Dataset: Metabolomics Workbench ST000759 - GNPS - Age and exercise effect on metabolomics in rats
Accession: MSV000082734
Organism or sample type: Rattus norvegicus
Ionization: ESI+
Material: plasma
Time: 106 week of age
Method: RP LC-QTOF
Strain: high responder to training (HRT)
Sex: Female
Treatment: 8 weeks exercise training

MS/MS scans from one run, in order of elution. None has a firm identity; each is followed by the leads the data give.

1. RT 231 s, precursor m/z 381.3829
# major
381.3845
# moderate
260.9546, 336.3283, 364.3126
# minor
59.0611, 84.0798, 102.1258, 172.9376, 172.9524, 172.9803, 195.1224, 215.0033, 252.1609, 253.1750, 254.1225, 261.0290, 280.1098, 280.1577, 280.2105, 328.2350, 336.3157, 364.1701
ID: Low-mass fragments fit 84.0798 C5H10N+, 59.0611 C2H7N2+.

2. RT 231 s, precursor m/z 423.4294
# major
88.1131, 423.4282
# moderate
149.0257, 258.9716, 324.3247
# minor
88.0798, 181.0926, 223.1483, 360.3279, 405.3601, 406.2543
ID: Low-mass fragments fit 88.1131 C5H14N+. Candidate ion formulas, none certain: C27H55N2O+, score 0.13.

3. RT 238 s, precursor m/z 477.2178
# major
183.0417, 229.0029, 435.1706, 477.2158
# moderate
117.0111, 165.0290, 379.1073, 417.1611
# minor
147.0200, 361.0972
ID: Tentative composition C22H39O7P2+. Class: Benzene and substituted derivatives. Confidence 0.74.
Annotated peaks: m/z 477.2158 C22H39O7P2+ precursor | m/z 435.1706 C19H33O7P2+ | m/z 417.1611 C19H31O6P2+ | m/z 379.1073 C15H25O7P2+ | m/z 229.0029 C5H11O6P2+ | m/z 147.0200 C5H8O3P+

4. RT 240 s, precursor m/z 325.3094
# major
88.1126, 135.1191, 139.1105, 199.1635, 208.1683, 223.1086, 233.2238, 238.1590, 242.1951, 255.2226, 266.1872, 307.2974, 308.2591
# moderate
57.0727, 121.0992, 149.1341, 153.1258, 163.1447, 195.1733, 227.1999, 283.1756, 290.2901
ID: Tentative composition C21H41O2+. A better scan would help confirm this.

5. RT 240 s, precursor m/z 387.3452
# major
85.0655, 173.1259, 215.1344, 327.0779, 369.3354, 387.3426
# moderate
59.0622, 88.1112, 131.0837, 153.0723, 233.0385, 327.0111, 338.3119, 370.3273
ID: Likely formula C23H46O4 ([M+H]+, ion C23H47O4+).

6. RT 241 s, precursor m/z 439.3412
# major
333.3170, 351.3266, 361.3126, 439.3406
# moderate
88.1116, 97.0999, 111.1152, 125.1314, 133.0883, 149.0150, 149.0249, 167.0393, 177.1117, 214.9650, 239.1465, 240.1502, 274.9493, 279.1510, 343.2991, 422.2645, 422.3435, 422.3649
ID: Tentative composition C26H47O5+. A better scan would help confirm this.

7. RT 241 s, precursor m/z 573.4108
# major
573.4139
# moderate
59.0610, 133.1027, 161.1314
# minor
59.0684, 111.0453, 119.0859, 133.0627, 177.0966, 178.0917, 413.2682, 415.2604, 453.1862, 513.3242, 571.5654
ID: Low-mass fragments fit 119.0859 C9H11+, 59.0610 C2H7N2+.

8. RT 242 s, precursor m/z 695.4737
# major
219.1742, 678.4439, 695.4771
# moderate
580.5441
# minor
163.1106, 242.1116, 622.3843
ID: Tentative composition C40H63N4O6+. Confidence 0.67.
Annotated peaks: m/z 695.4771 C40H63N4O6+ precursor | m/z 678.4439 C40H60N3O6+ | m/z 219.1742 C15H23O+

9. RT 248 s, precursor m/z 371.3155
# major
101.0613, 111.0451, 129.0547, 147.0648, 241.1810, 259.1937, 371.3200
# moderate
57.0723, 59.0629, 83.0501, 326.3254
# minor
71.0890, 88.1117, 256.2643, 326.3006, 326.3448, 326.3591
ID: Low-mass fragments fit 111.0451 C6H7O2+, 88.1117 C5H14N+, 83.0501 C5H7O+.

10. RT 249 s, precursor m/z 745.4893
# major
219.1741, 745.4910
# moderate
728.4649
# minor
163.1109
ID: [M+NH4]+ of C44H61N3O6; best candidate, uncertain: CC(C)(C)c1cc(Cn2c(=O)n(Cc3cc(C(C)(C)C)c(O)c(C(C)(C)C)c3)c(=O)n(Cc3cc(C(C)(C)C)c(O)c(C(C)(C)C)c3)c2=O)ccc1O. Class: Benzene and substituted derivatives. Confidence 0.67.
Annotated peaks: m/z 745.4910 C44H65N4O6+ precursor | m/z 728.4649 C44H62N3O6+ | m/z 219.1741 C15H23O+ | m/z 163.1109 C11H15O+
Ranked candidates for C44H61N3O6 [M+NH4]+: 0.67 CC(C)(C)c1cc(Cn2c(=O)n(Cc3cc(C(C)(C)C)c(O)c(C(C)(C)C)c3)c(=O)n(Cc3cc(C(C)(C)C)c(O)c(C(C)(C)C)c3)c2=O)ccc1O | 0.33 something else

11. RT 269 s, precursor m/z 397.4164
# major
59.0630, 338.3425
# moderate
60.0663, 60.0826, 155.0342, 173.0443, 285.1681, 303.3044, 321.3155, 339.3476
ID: Likely formula C25H53N2O ([M]+, ion C25H53N2O+).

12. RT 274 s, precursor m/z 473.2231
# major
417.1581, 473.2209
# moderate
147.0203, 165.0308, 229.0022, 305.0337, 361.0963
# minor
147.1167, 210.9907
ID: Losses from the precursor: C4H8 to 417.1581. Candidate ion formulas, none certain: C23H39O6P2+, score 0.24.

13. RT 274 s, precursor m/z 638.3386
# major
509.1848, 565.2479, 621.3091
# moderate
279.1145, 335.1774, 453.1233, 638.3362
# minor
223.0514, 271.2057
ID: Tentative composition C33H54NO7P2+. Confidence 0.59.
Annotated peaks: m/z 638.3362 C33H54NO7P2+ precursor | m/z 621.3091 C33H51O7P2+ | m/z 565.2479 C29H43O7P2+ | m/z 509.1848 C25H35O7P2+ | m/z 453.1233 C21H27O7P2+ | m/z 279.1145 C15H20O3P+ | m/z 271.2057 C19H27O+ | m/z 223.0514 C11H12O3P+
Ranked candidates for C33H50O7P2 [M+NH4]+: 0.39 CC(C)(C)c1ccc(OP2OCC3(CO2)COP(=O)(Oc2ccc(C(C)(C)C)cc2C(C)(C)C)OC3)c(C(C)(C)C)c1 | 0.61 something else

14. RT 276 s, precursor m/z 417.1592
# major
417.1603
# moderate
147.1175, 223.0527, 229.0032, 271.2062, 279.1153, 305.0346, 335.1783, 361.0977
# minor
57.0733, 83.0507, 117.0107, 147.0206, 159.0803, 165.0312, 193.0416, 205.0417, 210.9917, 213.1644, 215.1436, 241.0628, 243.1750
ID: [M+H]+ of C19H30O6P2, probably CC(C)(C)c1ccc(OP2OCC3(COP(O)OC3)CO2)c(C(C)(C)C)c1. Class: Benzene and substituted derivatives. Confidence 0.79.
Annotated peaks: m/z 417.1603 C19H31O6P2+ precursor | m/z 361.0977 C15H23O6P2+ | m/z 335.1783 C19H28O3P+ | m/z 305.0346 C11H15O6P2+ | m/z 279.1153 C15H20O3P+ | m/z 243.1750 C17H23O+ | m/z 215.1436 C15H19O+ | m/z 213.1644 C16H21+ | m/z 210.9917 C5H9O5P2+ (piece *P1OCC2(CO1)COP(O)OC2) | m/z 159.0803 C11H11O+ | m/z 147.1175 C11H15+ | m/z 147.0206 C5H8O3P+
Ranked candidates for C19H30O6P2 [M+H]+: 0.79 CC(C)(C)c1ccc(OP2OCC3(COP(O)OC3)CO2)c(C(C)(C)C)c1 | 0.21 something else

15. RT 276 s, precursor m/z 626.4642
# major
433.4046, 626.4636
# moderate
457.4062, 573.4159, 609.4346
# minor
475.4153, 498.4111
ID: Likely formula C35H60O8 ([M+NH4]+, ion C35H64NO8+). Confidence 0.82.
Annotated peaks: m/z 626.4636 C35H64NO8+ precursor | m/z 609.4346 C35H61O8+ | m/z 573.4159 C35H57O6+ | m/z 457.4062 C31H53O2+ | m/z 433.4046 C29H53O2+
Ranked candidates for C35H60O8 [M+NH4]+: 0.14 CCCCCCCCCCCCCCCCCCCCCCCc1cc(O)cc(OC2OC(C(=O)O)C(O)C(O)C2O)c1 (in silico) | 0.03 CCCCCCCCCCCCCCCCCCCCCc1cc(OC)c(C)c(OC2OC(C(=O)O)C(O)C(O)C2O)c1 (in silico) | 0.83 something else

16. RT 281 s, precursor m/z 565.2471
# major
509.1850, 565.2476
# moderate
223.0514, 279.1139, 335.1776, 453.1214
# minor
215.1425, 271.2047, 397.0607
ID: Tentative composition C29H43O7P2+. Confidence 0.58.
Annotated peaks: m/z 565.2476 C29H43O7P2+ precursor | m/z 509.1850 C25H35O7P2+ | m/z 453.1214 C21H27O7P2+ | m/z 397.0607 C17H19O7P2+ | m/z 271.2047 C19H27O+ | m/z 223.0514 C11H12O3P+ | m/z 215.1425 C15H19O+

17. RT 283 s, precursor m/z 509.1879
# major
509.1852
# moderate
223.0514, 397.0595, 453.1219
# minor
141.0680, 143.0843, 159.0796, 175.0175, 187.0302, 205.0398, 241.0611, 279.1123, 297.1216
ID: Likely metal adduct ion. Confidence 0.66.

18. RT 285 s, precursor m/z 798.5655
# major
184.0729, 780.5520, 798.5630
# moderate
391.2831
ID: Likely formula C44H80NO9P ([M+H]+, ion C44H81NO9P+). Class: Glycerophospholipids. Confidence 0.83.
Annotated peaks: m/z 798.5630 C44H81NO9P+ precursor | m/z 780.5520 C44H79NO8P+ | m/z 391.2831 C24H39O4+ | m/z 184.0729 C5H15NO4P+

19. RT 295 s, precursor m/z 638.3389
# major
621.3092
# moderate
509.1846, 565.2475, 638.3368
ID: Tentative composition C33H54NO7P2+. Confidence 0.59.
Annotated peaks: m/z 638.3368 C33H54NO7P2+ precursor | m/z 621.3092 C33H51O7P2+ | m/z 565.2475 C29H43O7P2+ | m/z 509.1846 C25H35O7P2+
Ranked candidates for C33H50O7P2 [M+NH4]+: 0.39 CC(C)(C)c1ccc(OP2OCC3(CO2)COP(=O)(Oc2ccc(C(C)(C)C)cc2C(C)(C)C)OC3)c(C(C)(C)C)c1 | 0.61 something else

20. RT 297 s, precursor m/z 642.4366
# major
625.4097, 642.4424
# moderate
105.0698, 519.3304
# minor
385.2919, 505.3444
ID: Losses from the precursor: NH3 to 625.4097. Low-mass fragments fit 105.0698 C8H9+.

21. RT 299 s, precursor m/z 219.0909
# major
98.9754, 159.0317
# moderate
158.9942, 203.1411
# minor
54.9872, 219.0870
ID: Likely metal adduct ion. Confidence 0.71.

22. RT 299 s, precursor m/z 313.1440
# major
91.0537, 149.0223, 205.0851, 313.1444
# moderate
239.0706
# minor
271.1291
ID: Likely Benzyl butyl phthalate, CCCCOC(=O)c1ccccc1C(=O)OCc1ccccc1 or a close isomer (C19H20O4, [M+H]+). Class: Benzene and substituted derivatives. Confidence 0.81.
Annotated peaks: m/z 313.1444 C19H21O4+ precursor | m/z 239.0706 C15H11O3+ | m/z 205.0851 C12H13O3+ | m/z 149.0223 C8H5O3+ | m/z 91.0537 C7H7+
Ranked candidates for C19H20O4 [M+H]+: 0.45 Benzyl butyl phthalate, CCCCOC(=O)c1ccccc1C(=O)OCc1ccccc1 | 0.55 something else
